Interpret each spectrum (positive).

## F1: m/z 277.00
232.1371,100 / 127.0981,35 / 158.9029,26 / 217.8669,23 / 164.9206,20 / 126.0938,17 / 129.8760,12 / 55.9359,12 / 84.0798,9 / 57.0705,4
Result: Reads as inorganic or metal-containing ion. This scan alone may not settle the call. Estimated probability 0.78. Retention 3.2 min.

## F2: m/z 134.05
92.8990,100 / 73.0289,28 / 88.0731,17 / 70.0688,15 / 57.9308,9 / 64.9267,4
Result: Reads as inorganic or metal-containing ion. This scan alone may not settle the call. Estimated probability 0.78. Retention 3.2 min.

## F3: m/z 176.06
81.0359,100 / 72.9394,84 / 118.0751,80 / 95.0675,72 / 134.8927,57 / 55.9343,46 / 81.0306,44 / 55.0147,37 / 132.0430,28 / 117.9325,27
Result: Reads as inorganic or metal-containing ion. This scan alone may not settle the call. Estimated probability 0.78. Retention 3.2 min.

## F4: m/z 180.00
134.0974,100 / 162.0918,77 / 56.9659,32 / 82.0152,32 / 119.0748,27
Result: Reads as inorganic or metal-containing ion. This scan alone may not settle the call. Estimated probability 0.78. Retention 3.2 min.

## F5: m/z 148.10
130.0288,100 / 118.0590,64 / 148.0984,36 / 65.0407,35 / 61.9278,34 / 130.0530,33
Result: Reads as inorganic or metal-containing ion. This scan alone may not settle the call. Estimated probability 0.78. Retention 3.2 min.

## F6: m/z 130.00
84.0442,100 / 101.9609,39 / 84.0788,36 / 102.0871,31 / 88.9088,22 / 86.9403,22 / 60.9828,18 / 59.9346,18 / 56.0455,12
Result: Reads as inorganic or metal-containing ion. This scan alone may not settle the call. Estimated probability 0.78. Retention 3.2 min.

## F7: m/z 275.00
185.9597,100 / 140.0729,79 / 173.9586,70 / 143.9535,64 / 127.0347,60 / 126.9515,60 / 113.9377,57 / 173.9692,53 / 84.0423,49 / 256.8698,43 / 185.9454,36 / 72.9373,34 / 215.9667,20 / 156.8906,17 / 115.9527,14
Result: Reads as inorganic or metal-containing ion. This scan alone may not settle the call. Estimated probability 0.78. Retention 3.2 min.

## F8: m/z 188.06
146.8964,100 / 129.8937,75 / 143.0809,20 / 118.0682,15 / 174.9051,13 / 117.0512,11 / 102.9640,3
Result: Reads as inorganic or metal-containing ion. Estimated probability 0.80. Retention 3.2 min.

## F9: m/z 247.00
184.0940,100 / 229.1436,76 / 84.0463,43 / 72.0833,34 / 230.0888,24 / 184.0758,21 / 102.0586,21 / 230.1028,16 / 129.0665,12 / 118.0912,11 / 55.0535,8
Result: Reads as inorganic or metal-containing ion. This scan alone may not settle the call. Estimated probability 0.78. Retention 3.2 min.

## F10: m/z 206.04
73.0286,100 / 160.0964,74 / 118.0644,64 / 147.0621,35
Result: Reads as siloxane background ion. This scan alone may not settle the call. Estimated probability 0.93. Retention 3.2 min.

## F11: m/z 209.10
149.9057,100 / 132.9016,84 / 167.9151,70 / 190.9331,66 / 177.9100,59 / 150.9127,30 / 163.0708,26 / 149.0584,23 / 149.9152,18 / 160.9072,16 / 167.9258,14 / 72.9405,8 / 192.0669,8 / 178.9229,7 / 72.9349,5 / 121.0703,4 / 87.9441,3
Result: Reads as inorganic or metal-containing ion. Estimated probability 0.80. Retention 3.2 min.

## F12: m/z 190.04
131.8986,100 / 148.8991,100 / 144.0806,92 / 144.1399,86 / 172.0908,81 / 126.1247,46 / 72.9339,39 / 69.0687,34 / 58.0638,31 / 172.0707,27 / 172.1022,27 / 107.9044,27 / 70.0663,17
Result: Reads as inorganic or metal-containing ion. This scan alone may not settle the call. Estimated probability 0.78. Retention 3.2 min.

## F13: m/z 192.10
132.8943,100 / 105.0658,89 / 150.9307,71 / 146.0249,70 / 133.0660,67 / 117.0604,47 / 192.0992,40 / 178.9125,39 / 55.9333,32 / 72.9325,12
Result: Reads as inorganic or metal-containing ion. This scan alone may not settle the call. Estimated probability 0.78. Retention 3.2 min.

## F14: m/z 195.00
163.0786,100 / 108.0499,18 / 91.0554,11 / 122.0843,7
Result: Reads as inorganic or metal-containing ion. This scan alone may not settle the call. Estimated probability 0.78. Retention 3.2 min.

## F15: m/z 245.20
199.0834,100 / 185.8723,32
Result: Reads as inorganic or metal-containing ion. This scan alone may not settle the call. Estimated probability 0.78. Retention 3.2 min.

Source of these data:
Source: Mus musculus
MS platform: ABI Sciex 5600 TripleTOF
Sample: genotype: wild type; treatment: none (chow diet); material: serum; chromatography: Reversed phase; ACQUITY UPLC BEH C18 (100 x 2.1mm,1.7um)
Project: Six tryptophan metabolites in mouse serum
